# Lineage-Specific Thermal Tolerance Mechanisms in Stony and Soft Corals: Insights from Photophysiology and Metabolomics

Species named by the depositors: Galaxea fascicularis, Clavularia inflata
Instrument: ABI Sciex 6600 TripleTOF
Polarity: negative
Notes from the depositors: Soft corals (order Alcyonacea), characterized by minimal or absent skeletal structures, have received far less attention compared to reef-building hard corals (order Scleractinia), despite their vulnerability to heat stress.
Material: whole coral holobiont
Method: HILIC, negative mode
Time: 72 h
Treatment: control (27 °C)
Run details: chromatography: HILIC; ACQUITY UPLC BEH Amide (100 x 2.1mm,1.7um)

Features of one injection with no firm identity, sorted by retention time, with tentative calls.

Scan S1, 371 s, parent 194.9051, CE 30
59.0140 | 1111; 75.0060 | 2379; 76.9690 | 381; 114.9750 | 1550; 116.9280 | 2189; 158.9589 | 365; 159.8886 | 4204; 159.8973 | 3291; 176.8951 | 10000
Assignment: Reads as inorganic or metal-containing ion. Confidence 0.80.

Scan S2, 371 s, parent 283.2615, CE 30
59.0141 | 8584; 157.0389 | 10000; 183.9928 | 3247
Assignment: Composition C18H35O2-; not identified further. This scan alone may not settle the call. The spectrum may be mixed.

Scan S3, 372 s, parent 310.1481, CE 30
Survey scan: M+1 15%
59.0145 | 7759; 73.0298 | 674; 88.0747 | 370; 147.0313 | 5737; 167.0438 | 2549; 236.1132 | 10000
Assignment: Small ions: 73.0298 C3H5O2-, 59.0145 C2H3O2-. No formula scored well. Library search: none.

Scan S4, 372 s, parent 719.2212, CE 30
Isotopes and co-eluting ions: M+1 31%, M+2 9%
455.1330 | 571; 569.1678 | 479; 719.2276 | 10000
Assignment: Best ion formula, uncertain: C27H43O22-. This scan alone may not settle the call.

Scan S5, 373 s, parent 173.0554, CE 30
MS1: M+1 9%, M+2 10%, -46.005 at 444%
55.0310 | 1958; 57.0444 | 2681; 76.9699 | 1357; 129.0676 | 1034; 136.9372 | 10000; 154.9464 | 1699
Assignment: Best ion formula, uncertain: C6H9N2O4-. This ion alone may not settle the call. Some main peaks are unassigned, so the spectrum may be mixed.

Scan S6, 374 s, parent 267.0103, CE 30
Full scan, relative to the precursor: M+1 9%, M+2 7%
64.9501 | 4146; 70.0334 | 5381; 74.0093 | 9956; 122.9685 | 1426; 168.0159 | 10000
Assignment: Composition C7H11N2O5S2-; not identified further. This scan alone may not settle the call. Some main peaks are unassigned, so the spectrum may be mixed.

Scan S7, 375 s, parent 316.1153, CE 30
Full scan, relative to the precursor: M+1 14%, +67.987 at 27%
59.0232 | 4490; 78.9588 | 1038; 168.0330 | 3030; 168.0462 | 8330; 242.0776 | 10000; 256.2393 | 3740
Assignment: Composition C10H23NO8P-; not identified further. This scan alone may not settle the call. Some main peaks are unassigned, so the spectrum may be mixed.

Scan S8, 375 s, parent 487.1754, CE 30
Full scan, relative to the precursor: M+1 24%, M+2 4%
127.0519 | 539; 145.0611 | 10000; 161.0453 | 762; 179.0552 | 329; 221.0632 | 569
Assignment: Small ions: 145.0611 C5H9N2O3-. Ranked ion formulas (unconfirmed): C22H27N6O5S- (score 0.09, explains 96%). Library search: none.

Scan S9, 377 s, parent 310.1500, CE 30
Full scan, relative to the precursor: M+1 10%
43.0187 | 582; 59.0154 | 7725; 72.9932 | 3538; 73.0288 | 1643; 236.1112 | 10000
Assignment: Small ions: 73.0288 C3H5O2-, 72.9932 C2HO3-, 43.0187 C2H3O-. No formula scored well. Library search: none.

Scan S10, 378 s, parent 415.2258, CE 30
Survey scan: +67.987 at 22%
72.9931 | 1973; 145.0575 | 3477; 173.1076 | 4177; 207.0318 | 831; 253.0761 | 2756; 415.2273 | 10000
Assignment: Small ions: 72.9931 C2HO3-. Ranked ion formulas (unconfirmed): C20H35N2O5S- (score 0.28, explains 100%). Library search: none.

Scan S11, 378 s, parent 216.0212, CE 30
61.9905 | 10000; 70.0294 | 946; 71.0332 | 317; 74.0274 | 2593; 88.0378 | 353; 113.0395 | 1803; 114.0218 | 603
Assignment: Small ions: 113.0395 C9H5-. No formula scored well. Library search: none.

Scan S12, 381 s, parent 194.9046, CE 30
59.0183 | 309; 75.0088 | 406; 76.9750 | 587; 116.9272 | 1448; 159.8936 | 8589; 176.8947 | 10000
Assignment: Reads as inorganic or metal-containing ion. Confidence 0.80.

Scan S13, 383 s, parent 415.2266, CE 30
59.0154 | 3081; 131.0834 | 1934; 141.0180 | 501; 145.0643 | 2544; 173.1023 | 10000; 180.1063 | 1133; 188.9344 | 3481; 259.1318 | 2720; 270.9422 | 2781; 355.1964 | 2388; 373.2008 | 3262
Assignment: Best ion formula, uncertain: C17H31N6O6-. This scan alone may not settle the call.

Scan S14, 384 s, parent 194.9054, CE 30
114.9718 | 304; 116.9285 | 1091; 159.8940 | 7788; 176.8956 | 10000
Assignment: Reads as inorganic or metal-containing ion. Confidence 0.80.

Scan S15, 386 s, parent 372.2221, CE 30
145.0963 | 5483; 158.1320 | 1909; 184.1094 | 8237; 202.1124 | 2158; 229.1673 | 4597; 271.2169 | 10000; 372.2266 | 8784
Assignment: C16H30N5O5-; most likely C16H31N5O5 as [M-H]-. No structure assigned. This scan alone may not settle the call. Confidence 0.90.
Ranked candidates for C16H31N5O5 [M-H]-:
CC(NC(=O)C(N)C(C)C)C(=O)NCC(=O)NC(CCCCN)C(=O)O (in silico), p=14%
none of these, p=86%

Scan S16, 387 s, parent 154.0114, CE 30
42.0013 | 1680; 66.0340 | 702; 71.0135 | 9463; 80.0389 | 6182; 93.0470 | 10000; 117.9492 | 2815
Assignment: Best ion formula, uncertain: C4H5NNaO4-. This ion alone may not settle the call. Some main peaks are unassigned, so the spectrum may be mixed. The spectrum may be mixed.

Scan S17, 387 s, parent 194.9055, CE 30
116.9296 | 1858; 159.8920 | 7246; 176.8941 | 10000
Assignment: Reads as inorganic or metal-containing ion. Confidence 0.80.

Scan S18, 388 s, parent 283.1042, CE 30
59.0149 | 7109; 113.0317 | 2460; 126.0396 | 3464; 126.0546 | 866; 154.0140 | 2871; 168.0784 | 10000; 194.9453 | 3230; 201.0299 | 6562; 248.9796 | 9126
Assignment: Small ions: 154.0140 C6H4NO4-, 59.0149 C2H3O2-. No formula scored well. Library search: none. The spectrum may be mixed.

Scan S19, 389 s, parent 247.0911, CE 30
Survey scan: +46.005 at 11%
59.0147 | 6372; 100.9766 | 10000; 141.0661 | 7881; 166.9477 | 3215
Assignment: Best ion formula, uncertain: C9H15N2O6-. This scan alone may not settle the call. Confidence 0.72.
Ranked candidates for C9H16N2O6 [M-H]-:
gamma-glutamylthreonine, CC(O)C(NC(=O)CCC(N)C(=O)O)C(=O)O, p=17%
Glu-Thr, CC(O)C(NC(=O)C(N)CCC(=O)O)C(=O)O, p=3%
none of these, p=80%
